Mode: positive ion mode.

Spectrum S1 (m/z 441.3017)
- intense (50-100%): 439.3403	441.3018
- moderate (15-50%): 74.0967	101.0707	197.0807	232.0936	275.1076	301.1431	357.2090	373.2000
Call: By mass alone: 101.0707 C4H9N2O+, 74.0967 C4H12N+. Retention time: 3296 s.

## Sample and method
Mass spectrometer: maXis
Run type: blank
Project: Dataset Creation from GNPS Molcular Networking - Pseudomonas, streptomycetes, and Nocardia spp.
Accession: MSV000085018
